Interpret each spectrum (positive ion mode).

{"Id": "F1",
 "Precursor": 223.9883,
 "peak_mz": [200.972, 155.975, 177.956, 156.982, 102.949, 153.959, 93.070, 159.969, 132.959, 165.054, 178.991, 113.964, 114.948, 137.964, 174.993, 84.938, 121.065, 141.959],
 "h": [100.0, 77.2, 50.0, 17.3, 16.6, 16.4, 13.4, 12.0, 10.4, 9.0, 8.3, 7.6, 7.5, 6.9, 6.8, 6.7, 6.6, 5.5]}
Reads as inorganic or metal-containing ion. Confidence 0.80. Retention time: 381 s.

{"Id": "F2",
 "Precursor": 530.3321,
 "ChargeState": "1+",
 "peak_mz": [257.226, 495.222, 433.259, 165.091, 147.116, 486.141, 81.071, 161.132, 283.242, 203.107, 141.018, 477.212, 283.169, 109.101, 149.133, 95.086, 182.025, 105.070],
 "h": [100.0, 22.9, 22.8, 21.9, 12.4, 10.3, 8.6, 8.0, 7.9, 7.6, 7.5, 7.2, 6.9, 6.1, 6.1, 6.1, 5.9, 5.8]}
Likely formula C27H44O9 ([M+NH4]+, ion C27H48NO9+). Retention time: 383 s.

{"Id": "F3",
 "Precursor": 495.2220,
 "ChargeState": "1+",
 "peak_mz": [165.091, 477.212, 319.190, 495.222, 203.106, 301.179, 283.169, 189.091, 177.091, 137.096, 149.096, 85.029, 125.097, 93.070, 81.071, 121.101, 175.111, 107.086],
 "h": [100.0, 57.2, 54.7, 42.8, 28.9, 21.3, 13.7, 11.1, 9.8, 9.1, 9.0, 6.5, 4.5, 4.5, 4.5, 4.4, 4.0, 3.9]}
Ion formula C25H35O10+; adduct and structure open. Retention time: 384 s.

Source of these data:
Source: Homo sapiens
Study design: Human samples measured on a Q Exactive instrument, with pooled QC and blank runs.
Method: Q Exactive
Dataset: data grenoble-08-06-2020-blabla
